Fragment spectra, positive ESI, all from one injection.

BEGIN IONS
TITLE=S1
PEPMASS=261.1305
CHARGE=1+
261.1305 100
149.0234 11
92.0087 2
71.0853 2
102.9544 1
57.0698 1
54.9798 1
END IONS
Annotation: Composition C10H22NaO6+; not identified further. Another ion of the same compound would help confirm this. Elutes at 150 s. Collision energy 30.

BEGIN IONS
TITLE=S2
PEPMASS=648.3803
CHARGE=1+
89.0595 100 C4H9O2+
133.0857 47 C6H13O3+
87.0436 36 C4H7O2+
59.0493 31 C3H7O+
103.0752 15 C5H11O2+
92.0094 13
101.0598 13 C5H9O2+
131.0699 10 C6H11O3+
147.1014 9 C7H15O3+
155.0698 9 C8H11O3+
END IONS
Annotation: Ion C28H58NO15+, likely [M+NH4]+ of C28H54O15; structure open. A better scan would help confirm this. The spectrum may be mixed. Elutes at 152 s. Collision energy 30.
Candidates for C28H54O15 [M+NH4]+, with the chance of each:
- O=C(O)CCCCC(=O)OCCOCCOCCOCCOCCOCCOCCOCCOCCOCCOCCO: 14%
- OCCOCCOCCOCCOCCOCCOC1COC2C(OCCOCCOCCOCCOCCO)COC12 (in silico): 4%
- something else: 82%

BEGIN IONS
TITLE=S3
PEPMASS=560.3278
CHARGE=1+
89.0595 100 C4H9O2+
87.0439 47 C4H7O2+
133.0853 43 C6H13O3+
59.0491 21 C3H7O+
73.0282 15 C3H5O2+
92.0106 13
111.0443 11 C6H7O2+
155.0704 11 C8H11O3+
101.0595 10 C5H9O2+
103.0752 10 C5H11O2+
END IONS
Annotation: Ion C24H50NO13+, likely [M+NH4]+ of C24H46O13; structure open. A better scan would help confirm this. Elutes at 152 s. Collision energy 30.

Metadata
Source: Mus musculus
Instrument: Thermo Q Exactive Orbitrap
Run details: cobalamin: 500 nM; material: differentiated adipocytes (cultured cells); time: 96 h; genotype: Bckdha knockout; dose: 100 uM; treatment: iso-FA 16:0[D7] tracer; strain: 3T3-L1
Study: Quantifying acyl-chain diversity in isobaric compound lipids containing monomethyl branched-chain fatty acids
